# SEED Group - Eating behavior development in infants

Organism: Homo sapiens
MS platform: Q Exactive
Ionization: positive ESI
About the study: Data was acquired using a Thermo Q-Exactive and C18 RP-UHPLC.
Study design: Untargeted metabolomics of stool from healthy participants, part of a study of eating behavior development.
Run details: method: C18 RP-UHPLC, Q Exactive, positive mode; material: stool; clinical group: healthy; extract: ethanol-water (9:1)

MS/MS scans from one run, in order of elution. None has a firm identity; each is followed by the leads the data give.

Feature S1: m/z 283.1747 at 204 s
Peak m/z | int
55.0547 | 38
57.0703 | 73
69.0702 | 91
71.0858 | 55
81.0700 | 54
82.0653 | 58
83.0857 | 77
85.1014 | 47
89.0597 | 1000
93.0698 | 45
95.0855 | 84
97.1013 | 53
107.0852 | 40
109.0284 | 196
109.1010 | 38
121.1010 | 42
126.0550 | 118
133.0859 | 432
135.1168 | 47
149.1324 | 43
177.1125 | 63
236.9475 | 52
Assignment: [M+H]+ of C12H26O7, probably Hexaethylene glycol, OCCOCCOCCOCCOCCOCCO.
Peaks: m/z 177.1125 C8H17O4+ loss of C4H10O3 | m/z 149.1324 C11H17+ loss of CH10O7 | m/z 135.1168 C10H15+ loss of C2H12O7 | m/z 121.1010 C9H13+ loss of C3H14O7 | m/z 109.0284 C6H5O2+ loss of C6H22O5 | m/z 107.0852 C8H11+ loss of C4H16O7 | m/z 97.1013 C7H13+ loss of C5H14O7 | m/z 95.0855 C7H11+ loss of C5H16O7 | m/z 93.0698 C7H9+ loss of C5H18O7 | m/z 89.0597 C4H9O2+ loss of C8H18O5 | m/z 85.1014 C6H13+ loss of C6H14O7 | m/z 83.0857 C6H11+ | m/z 81.0700 C6H9+ | m/z 71.0858 C5H11+ | m/z 69.0702 C5H9+ | m/z 57.0703 C4H9+
Candidates for C12H26O7 [M+H]+, with the chance of each: 0.79 Hexaethylene glycol, OCCOCCOCCOCCOCCOCCO | 0.21 not listed

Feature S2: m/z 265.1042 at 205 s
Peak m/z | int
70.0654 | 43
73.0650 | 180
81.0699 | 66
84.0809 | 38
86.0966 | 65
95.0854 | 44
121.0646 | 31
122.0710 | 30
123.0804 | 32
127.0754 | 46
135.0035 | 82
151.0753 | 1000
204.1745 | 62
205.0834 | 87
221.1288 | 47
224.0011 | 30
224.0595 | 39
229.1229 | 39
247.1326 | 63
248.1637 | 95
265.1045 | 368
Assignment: C12H18NaO5+; most likely C12H18O5 as [M+Na]+. No structure assigned. A better scan would help confirm this.
Peaks: m/z 265.1045 C12H18NaO5+ (precursor) | m/z 205.0834 C10H14NaO3+ loss of C2H4O2 | m/z 151.0753 C9H11O2+ loss of C3H7NaO3 | m/z 127.0754 C7H11O2+ loss of C5H7NaO3 | m/z 95.0854 C7H11+ loss of C5H7NaO5 | m/z 81.0699 C6H9+ loss of C6H9NaO5 | m/z 73.0650 C4H9O+ loss of C8H9NaO4

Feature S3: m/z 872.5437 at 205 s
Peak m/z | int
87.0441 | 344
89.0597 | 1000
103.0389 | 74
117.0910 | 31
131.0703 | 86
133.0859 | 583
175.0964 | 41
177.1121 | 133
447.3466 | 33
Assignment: [M+NH4]+ of C38H78O20, probably OCCOCCOCCOCCOCCOCCOCCOCCOCCOCCOCCOCCOCCOCCOCCOCCOCCOCCOCCO.
Peaks: m/z 177.1121 C8H17O4+ | m/z 175.0964 C8H15O4+ | m/z 131.0703 C6H11O3+ | m/z 103.0389 C4H7O3+ | m/z 89.0597 C4H9O2+ | m/z 87.0441 C4H7O2+
Candidates for C38H78O20 [M+NH4]+, with the chance of each: 0.73 OCCOCCOCCOCCOCCOCCOCCOCCOCCOCCOCCOCCOCCOCCOCCOCCOCCOCCOCCO | 0.27 not listed

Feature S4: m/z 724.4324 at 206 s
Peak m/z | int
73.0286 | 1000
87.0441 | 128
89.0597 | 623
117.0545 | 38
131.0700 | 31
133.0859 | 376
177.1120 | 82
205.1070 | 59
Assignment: C31H66NO17+; most likely C31H62O17 as [M+NH4]+. No structure assigned.
Peaks: m/z 205.1070 C9H17O5+ | m/z 177.1120 C8H17O4+ | m/z 89.0597 C4H9O2+ | m/z 87.0441 C4H7O2+ | m/z 73.0286 C3H5O2+
Candidates for C31H62O17 [M+NH4]+, with the chance of each: 0.15 O=C(O)CCOCCOCCOCCOCCOCCOCCOCCOCCOCCOCCOCCOCCOCCOCCO | 0.10 O=COCCOCCOCCOCCOCCOCCOCCOCCOCCOCCOCCOCCOCCOCCOCCO (in silico) | 0.08 COC(=O)COCCOCCOCCOCCOCCOCCOCCOCCOCCOCCOCCOCCOCCOCCO | 0.67 not listed

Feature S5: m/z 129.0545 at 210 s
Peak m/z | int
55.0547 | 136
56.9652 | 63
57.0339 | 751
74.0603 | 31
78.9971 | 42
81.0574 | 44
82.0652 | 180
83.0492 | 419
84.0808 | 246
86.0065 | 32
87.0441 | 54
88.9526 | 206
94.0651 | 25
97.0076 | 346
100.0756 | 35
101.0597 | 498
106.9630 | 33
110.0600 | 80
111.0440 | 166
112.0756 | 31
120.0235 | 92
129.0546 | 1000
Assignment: Precursor loses H2O to 111.0440, CO to 101.0597, CH2O2 to 83.0492, C2H2O3 to 55.0547. Small ions: 111.0440 C6H7O2+, 101.0597 C5H9O2+, 87.0441 C4H7O2+, 83.0492 C5H7O+, 57.0339 C3H5O+, 55.0547 C4H7+. Formula: undetermined. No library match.

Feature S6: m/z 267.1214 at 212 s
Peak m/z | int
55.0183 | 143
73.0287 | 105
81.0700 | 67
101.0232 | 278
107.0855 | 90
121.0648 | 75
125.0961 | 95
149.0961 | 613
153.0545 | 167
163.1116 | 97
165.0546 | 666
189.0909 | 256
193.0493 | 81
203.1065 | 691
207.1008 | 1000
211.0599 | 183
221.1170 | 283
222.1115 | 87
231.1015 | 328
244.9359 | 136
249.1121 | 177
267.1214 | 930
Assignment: Best ion formula, uncertain: C14H19O5+.
Peaks: m/z 267.1214 C14H19O5+ (precursor) | m/z 249.1121 C14H17O4+ loss of H2O | m/z 231.1015 C14H15O3+ loss of 2 H2O | m/z 221.1170 C13H17O3+ loss of CH2O2 | m/z 211.0599 C10H11O5+ loss of C4H8 | m/z 207.1008 C12H15O3+ loss of C2H4O2 | m/z 203.1065 C13H15O2+ loss of CH2O2 + H2O | m/z 193.0493 C10H9O4+ loss of C4H10O | m/z 189.0909 C12H13O2+ loss of C2H6O3 | m/z 165.0546 C9H9O3+ loss of C5H10O2 | m/z 163.1116 C11H15O+ loss of C3H4O4 | m/z 153.0545 C8H9O3+ loss of C6H10O2 | m/z 149.0961 C10H13O+ loss of C4H6O4 | m/z 125.0961 C8H13O+ loss of C6H6O4 | m/z 121.0648 C8H9O+ loss of C6H10O4 | m/z 107.0855 C8H11+ loss of C6H8O5 | m/z 101.0232 C4H5O3+ loss of C10H14O2 | m/z 81.0700 C6H9+ loss of C8H10O5 | m/z 73.0287 C3H5O2+ loss of C11H14O3 | m/z 55.0183 C3H3O+

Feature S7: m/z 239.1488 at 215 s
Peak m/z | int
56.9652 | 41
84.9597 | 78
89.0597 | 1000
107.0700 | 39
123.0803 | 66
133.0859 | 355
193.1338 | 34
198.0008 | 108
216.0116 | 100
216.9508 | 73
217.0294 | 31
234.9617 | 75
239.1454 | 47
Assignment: [M+H]+ of C10H22O6, probably pentaethylene glycol, OCCOCCOCCOCCOCCO. Class: Organooxygen compounds.
Peaks: m/z 123.0803 C8H11O+ loss of C2H12O5 | m/z 89.0597 C4H9O2+ loss of C6H14O4
Candidates for C10H22O6 [M+H]+, with the chance of each: 0.85 pentaethylene glycol, OCCOCCOCCOCCOCCO | 0.15 not listed

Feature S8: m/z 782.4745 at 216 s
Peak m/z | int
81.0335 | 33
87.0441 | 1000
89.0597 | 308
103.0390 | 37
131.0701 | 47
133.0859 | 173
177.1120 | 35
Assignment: Small ions: 89.0597 C4H9O2+, 87.0441 C4H7O2+. Formula: undetermined. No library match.
